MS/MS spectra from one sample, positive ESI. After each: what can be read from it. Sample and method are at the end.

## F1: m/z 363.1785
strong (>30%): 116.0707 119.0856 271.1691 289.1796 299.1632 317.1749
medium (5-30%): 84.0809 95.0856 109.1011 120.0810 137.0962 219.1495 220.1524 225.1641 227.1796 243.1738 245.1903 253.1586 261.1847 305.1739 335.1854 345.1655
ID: Mass differences fit CH2O2 + H2O to 299.1632. Small ions: 137.0962 C9H13O+, 120.0810 C8H10N+, 119.0856 C9H11+, 116.0707 C5H10NO2+, 109.1011 C8H13+, 95.0856 C7H11+, 84.0809 C5H10N+. Formula: undetermined. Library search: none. Eluted at 566 s.

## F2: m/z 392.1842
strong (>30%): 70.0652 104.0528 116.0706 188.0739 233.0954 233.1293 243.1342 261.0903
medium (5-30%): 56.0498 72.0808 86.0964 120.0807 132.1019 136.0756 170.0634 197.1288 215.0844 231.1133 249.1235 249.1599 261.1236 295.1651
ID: [M+H]+ of C16H29N3O6S; a weak lead is Met-Glu-Leu, CSCCC(N)C(=O)NC(CCC(=O)O)C(=O)NC(CC(C)C)C(=O)O or something close to it. (p = 0.50). Eluted at 567 s.
Assigned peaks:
- 295.1651 = C15H23N2O4+ loss of CH7NO2S
- 261.1236 = C14H17N2O3+
- 261.0903 = C10H17N2O4S+
- 249.1599 = C14H21N2O2+
- 249.1235 = C13H17N2O3+
- 243.1342 = C11H19N2O4+
- 233.1293 = C13H17N2O2+
- 233.0954 = C9H17N2O3S+
- 231.1133 = C13H15N2O2+
- 215.0844 = C9H15N2O2S+
- 197.1288 = C10H17N2O2+
- 188.0739 = C8H14NO2S+
- 170.0634 = C8H12NOS+
- 136.0756 = C8H10NO+
- 132.1019 = C6H14NO2+
- 120.0807 = C8H10N+
- 116.0706 = C5H10NO2+
- 104.0528 = C4H10NS+
- 86.0964 = C5H12N+
- 72.0808 = C4H10N+
- 70.0652 = C4H8N+
- 56.0498 = C3H6N+
Chance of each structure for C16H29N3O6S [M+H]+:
- Met-Glu-Leu, CSCCC(N)C(=O)NC(CCC(=O)O)C(=O)NC(CC(C)C)C(=O)O (8%)
- Met-Glu-Ile, CCC(C)C(NC(=O)C(CCC(=O)O)NC(=O)C(N)CCSC)C(=O)O (6%)
- something else (86%)

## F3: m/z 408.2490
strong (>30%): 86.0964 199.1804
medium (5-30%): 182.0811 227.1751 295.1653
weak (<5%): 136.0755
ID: [M+H]+ of C21H33N3O5; a weak lead is Ile-Ile-Tyr, CCC(C)C(N)C(=O)NC(C(=O)NC(Cc1ccc(O)cc1)C(=O)O)C(C)CC or something close to it. Likely class: Polypeptides. (p = 0.53). Eluted at 567 s.
Assigned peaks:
- 295.1653 = C15H23N2O4+
- 227.1751 = C12H23N2O2+
- 199.1804 = C11H23N2O+
- 182.0811 = C9H12NO3+
- 136.0755 = C8H10NO+
- 86.0964 = C5H12N+
Chance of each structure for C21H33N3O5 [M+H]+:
- Ile-Ile-Tyr, CCC(C)C(N)C(=O)NC(C(=O)NC(Cc1ccc(O)cc1)C(=O)O)C(C)CC (14%)
- Ile-Leu-Tyr, CCC(C)C(N)C(=O)NC(CC(C)C)C(=O)NC(Cc1ccc(O)cc1)C(=O)O (8%)
- Leu-Leu-Tyr, CC(C)CC(N)C(=O)NC(CC(C)C)C(=O)NC(Cc1ccc(O)cc1)C(=O)O (6%)
- Leu-Ile-Tyr, CCC(C)C(NC(=O)C(N)CC(C)C)C(=O)NC(Cc1ccc(O)cc1)C(=O)O (6%)
- something else (66%)

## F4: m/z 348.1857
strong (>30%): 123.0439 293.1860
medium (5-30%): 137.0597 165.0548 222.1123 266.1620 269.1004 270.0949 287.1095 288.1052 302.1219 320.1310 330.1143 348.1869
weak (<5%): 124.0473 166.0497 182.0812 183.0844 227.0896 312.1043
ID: Small ions: 137.0597 C8H9O2+, 123.0439 C7H7O2+. Formula: undetermined. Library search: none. Eluted at 568 s.

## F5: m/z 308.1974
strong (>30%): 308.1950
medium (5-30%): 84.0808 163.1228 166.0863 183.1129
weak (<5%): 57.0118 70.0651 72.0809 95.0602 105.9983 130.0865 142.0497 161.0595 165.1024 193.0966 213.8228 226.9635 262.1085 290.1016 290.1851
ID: Formula candidates: C16H26N3O3+ (score 0.54, explains 76%). Top candidate: [M+H]+ of C16H25N3O3. Under C16H26N3O3+: peaks explained: 290.1851 C16H24N3O2+, 193.0966 C10H13N2O2+, 183.1129 C9H15N2O2+, 166.0863 C9H12NO2+, 165.1024 C9H13N2O+, 163.1228 C10H15N2+, 161.0595 C10H9O2+, 142.0497 C6H8NO3+, 130.0865 C6H12NO2+, 95.0602 C5H7N2+, 84.0808 C5H10N+, 72.0809 C4H10N+, 70.0651 C4H8N+. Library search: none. Eluted at 569 s.

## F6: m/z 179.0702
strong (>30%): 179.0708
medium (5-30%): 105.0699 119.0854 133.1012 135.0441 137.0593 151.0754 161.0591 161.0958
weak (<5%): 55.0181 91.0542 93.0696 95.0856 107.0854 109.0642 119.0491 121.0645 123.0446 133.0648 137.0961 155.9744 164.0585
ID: Likely formula C10H10O3 ([M+H]+, ion C10H11O3+). (p = 0.72). Eluted at 572 s.
Assigned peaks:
- 179.0708 = precursor
- 161.0591 = C10H9O2+ loss of H2O
- 151.0754 = C9H11O2+ loss of CO
- 137.0593 = C8H9O2+ loss of C2H2O
- 135.0441 = C8H7O2+ loss of C2H4O
- 133.0648 = C9H9O+ loss of CH2O2
- 123.0446 = C7H7O2+ loss of C3H4O
- 121.0645 = C8H9O+ loss of C2H2O2
- 119.0491 = C8H7O+ loss of C2H4O2
- 109.0642 = C7H9O+ loss of C3H2O2
- 107.0854 = C8H11+ loss of C2O3
- 105.0699 = C8H9+ loss of C2H2O3
- 95.0856 = C7H11+ loss of C3O3
- 93.0696 = C7H9+ loss of C3H2O3
- 91.0542 = C7H7+ loss of C3H4O3
- 55.0181 = C3H3O+

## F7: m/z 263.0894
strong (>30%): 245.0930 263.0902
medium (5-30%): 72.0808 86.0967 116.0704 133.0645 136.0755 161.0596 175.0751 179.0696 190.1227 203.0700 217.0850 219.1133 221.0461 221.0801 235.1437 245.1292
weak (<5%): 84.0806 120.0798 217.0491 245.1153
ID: Mass differences fit C2H2O to 221.0801, CH2O2 to 217.0850. Small ions: 116.0704 C5H10NO2+, 86.0967 C5H12N+, 84.0806 C5H10N+, 72.0808 C4H10N+. Formula: undetermined. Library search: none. Eluted at 573 s.

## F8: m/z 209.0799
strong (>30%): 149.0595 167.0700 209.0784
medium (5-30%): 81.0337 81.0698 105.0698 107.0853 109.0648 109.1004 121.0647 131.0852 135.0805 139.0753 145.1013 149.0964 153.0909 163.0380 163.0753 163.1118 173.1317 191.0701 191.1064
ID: Mass differences fit H2O to 191.0701, C2H2O to 167.0700, CH2O2 to 163.0753, C2H4O2 to 149.0595. Formula candidates: C11H13O4+ (score 0.88, explains 81%). Under C11H13O4+: main product ions: 191.0701 C11H11O3+, 167.0700 C9H11O3+, 163.0753 C10H11O2+, 163.0380 C9H7O3+, 153.0909 C9H13O2+, 149.0595 C9H9O2+, 139.0753 C8H11O2+, 135.0805 C9H11O+, 131.0852 C10H11+, 121.0647 C8H9O+, 109.1004 C8H13+, 109.0648 C7H9O+, 107.0853 C8H11+, 105.0698 C8H9+, 81.0698 C6H9+, 81.0337 C5H5O+. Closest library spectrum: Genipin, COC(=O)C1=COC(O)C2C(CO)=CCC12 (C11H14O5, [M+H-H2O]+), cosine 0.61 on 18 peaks; too weak to name it. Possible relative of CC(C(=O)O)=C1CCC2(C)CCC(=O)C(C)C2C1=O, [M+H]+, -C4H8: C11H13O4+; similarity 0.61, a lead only. Eluted at 573 s.

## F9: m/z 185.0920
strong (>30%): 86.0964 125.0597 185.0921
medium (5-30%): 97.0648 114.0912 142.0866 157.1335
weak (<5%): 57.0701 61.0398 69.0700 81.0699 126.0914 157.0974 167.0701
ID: Likely barbital, CCC1(CC)C(=O)NC(=O)NC1=O (C8H12N2O3, [M+H]+). Likely class: Diazines. (p = 0.87). Eluted at 574 s.
Assigned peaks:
- 185.0921 = precursor
- 157.0974 = C7H13N2O2+ loss of CO
- 142.0866 = C7H12NO2+ loss of HNCO
- 126.0914 = C7H12NO+ loss of CHNO2
- 125.0597 = C7H9O2+ loss of CH4N2O
- 114.0912 = C6H12NO+ loss of C2HNO2
- 97.0648 = C6H9O+ loss of C2H4N2O2
- 86.0964 = C5H12N+ loss of C3HNO3
- 81.0699 = C6H9+
- 69.0700 = C5H9+
- 57.0701 = C4H9+
Chance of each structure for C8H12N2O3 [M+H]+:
- barbital, CCC1(CC)C(=O)NC(=O)NC1=O (87%)
- 5-(2-methylpropyl)-1,3-diazinane-2,4,6-trione, CC(C)CC1C(=O)NC(=O)NC1=O (4%)
- something else (9%)

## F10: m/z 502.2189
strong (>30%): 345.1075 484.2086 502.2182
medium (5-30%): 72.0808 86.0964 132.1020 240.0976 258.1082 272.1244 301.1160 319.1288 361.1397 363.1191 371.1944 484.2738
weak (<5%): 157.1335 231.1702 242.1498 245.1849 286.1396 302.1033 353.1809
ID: Mass differences fit H2O to 484.2086. Small ions: 157.1335 C8H17N2O+, 132.1020 C6H14NO2+, 86.0964 C5H12N+, 72.0808 C4H10N+. Formula candidates: C25H32N3O8+ (score 0.25, explains 91%). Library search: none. Eluted at 578 s.

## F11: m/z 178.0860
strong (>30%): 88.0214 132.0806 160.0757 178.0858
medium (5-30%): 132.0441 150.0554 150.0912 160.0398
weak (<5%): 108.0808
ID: Likely formula C10H11NO2 ([M+H]+, ion C10H12NO2+). (p = 0.86). Eluted at 578 s.
Assigned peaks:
- 178.0858 = precursor
- 160.0757 = C10H10NO+ loss of H2O
- 150.0912 = C9H12NO+ loss of CO
- 150.0554 = C8H8NO2+ loss of C2H4
- 132.0806 = C9H10N+ loss of CH2O2
- 132.0441 = C8H6NO+ loss of C2H6O
- 108.0808 = C7H10N+ loss of C3H2O2
Chance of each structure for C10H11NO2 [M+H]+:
- 3-(2-hydroxyethyl)-1,3-dihydroindol-2-one, O=C1Nc2ccccc2C1CCO (9%)
- 3-hydroxy-1,3,4,5-tetrahydro-1-benzazepin-2-one, O=C1Nc2ccccc2CCC1O (8%)
- 3a-Hydroxyfuroindoline, OC12CCOC1Nc1ccccc12 (4%)
- CC1c2ccccc2NC(=O)C1O (in silico) (3%)
- something else (76%)

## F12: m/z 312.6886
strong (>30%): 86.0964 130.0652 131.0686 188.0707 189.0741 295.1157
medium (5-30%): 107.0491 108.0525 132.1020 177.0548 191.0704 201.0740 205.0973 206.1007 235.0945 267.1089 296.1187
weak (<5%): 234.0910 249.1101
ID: Small ions: 107.0491 C7H7O+, 86.0964 C5H12N+. Formula: undetermined. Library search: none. Eluted at 579 s.

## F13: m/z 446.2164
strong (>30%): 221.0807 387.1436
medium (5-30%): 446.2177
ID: Tentative composition C24H32NO7+. (p = 0.60). Eluted at 580 s.
Assigned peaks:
- 446.2177 = precursor
- 387.1436 = C21H23O7+ loss of C3H9N
- 221.0807 = C12H13O4+

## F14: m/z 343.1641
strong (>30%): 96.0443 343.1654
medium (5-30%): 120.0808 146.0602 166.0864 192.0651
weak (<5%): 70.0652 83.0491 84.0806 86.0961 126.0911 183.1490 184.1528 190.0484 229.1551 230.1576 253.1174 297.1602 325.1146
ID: Likely formula C19H22N2O4 ([M+H]+, ion C19H23N2O4+). (p = 0.83). Eluted at 584 s.
Assigned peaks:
- 343.1654 = precursor
- 297.1602 = C18H21N2O2+ loss of CH2O2
- 253.1174 = C12H17N2O4+ loss of C7H6
- 192.0651 = C10H10NO3+
- 166.0864 = C9H12NO2+
- 146.0602 = C9H8NO+
- 126.0911 = C7H12NO+
- 120.0808 = C8H10N+
- 96.0443 = C5H6NO+
- 86.0961 = C5H12N+
- 84.0806 = C5H10N+
- 83.0491 = C5H7O+
- 70.0652 = C4H8N+

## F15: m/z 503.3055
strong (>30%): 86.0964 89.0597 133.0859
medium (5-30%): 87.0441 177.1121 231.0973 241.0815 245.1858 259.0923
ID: Small ions: 133.0859 C6H13O3+, 89.0597 C4H9O2+, 87.0441 C4H7O2+, 86.0964 C5H12N+. Formula: undetermined. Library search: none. Eluted at 584 s.

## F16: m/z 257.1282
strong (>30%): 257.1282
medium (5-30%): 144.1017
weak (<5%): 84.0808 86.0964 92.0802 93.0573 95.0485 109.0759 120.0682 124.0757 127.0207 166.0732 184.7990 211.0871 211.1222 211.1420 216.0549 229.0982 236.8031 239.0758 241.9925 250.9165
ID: Ion formula C15H17N2O2+; adduct and structure open. Eluted at 588 s.

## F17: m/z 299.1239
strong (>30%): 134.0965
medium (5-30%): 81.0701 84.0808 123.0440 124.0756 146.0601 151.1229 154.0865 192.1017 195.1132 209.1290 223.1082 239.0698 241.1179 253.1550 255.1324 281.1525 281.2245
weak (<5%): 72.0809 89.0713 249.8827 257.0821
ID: Small ions: 154.0865 C8H12NO2+, 151.1229 C9H15N2+, 134.0965 C9H12N+, 124.0756 C7H10NO+, 123.0440 C7H7O2+, 84.0808 C5H10N+, 81.0701 C6H9+. Formula candidates: C13H19N2O6+ (score 0.22, explains 73%). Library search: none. Eluted at 593 s.

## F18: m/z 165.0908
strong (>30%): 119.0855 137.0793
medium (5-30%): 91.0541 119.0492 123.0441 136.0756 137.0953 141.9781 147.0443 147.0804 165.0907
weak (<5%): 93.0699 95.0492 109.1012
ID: Ion formula C10H13O2+; adduct and structure open. May be an in-source fragment. (p = 0.99). Eluted at 599 s.
Assigned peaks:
- 165.0907 = precursor
- 147.0804 = C10H11O+ loss of H2O
- 137.0953 = C9H13O+ loss of CO
- 123.0441 = C7H7O2+ loss of C3H6
- 119.0855 = C9H11+ loss of CH2O2
- 119.0492 = C8H7O+ loss of C2H6O
- 109.1012 = C8H13+ loss of C2O2
- 95.0492 = C6H7O+ loss of C4H6O
- 93.0699 = C7H9+ loss of C3H4O2
- 91.0541 = C7H7+ loss of C3H6O2

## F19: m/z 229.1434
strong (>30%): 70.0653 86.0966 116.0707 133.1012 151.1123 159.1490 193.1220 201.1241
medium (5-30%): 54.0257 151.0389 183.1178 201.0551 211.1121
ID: Mass differences fit 2 H2O to 193.1220. Small ions: 159.1490 C8H19N2O+, 151.1123 C10H15O+, 86.0966 C5H12N+, 70.0653 C4H8N+. Formula: undetermined. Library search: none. Eluted at 606 s.

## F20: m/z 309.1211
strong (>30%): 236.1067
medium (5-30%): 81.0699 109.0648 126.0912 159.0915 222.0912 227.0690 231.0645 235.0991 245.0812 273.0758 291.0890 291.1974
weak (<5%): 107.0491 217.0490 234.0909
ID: Small ions: 159.0915 C10H11N2+, 126.0912 C7H12NO+, 109.0648 C7H9O+, 81.0699 C6H9+. Formula: undetermined. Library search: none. Eluted at 608 s.

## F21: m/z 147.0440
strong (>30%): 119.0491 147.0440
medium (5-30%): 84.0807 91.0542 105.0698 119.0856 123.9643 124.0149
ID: Mass differences fit CO to 119.0491. Small ions: 91.0542 C7H7+, 84.0807 C5H10N+. Formula: undetermined. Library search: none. Eluted at 608 s.

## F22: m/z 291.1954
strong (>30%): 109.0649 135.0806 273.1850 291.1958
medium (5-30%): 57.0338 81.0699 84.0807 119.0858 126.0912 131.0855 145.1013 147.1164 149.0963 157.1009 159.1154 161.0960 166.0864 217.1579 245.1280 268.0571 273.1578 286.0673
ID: Mass differences fit H2O to 273.1850. Small ions: 157.1009 C12H13+, 149.0963 C10H13O+, 147.1164 C11H15+, 145.1013 C11H13+, 135.0806 C9H11O+, 131.0855 C10H11+, 126.0912 C7H12NO+, 119.0858 C9H11+, 109.0649 C7H9O+, 84.0807 C5H10N+, 81.0699 C6H9+, 57.0338 C3H5O+. Formula: undetermined. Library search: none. Eluted at 612 s.

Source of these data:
Sample origin: Homo sapiens
Method: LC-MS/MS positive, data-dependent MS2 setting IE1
Extract: wet
Treatment: omnivore diet
Material: stool
Dataset: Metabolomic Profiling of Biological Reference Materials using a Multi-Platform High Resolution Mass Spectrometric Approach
Keywords: Metabolomics, Biofluid
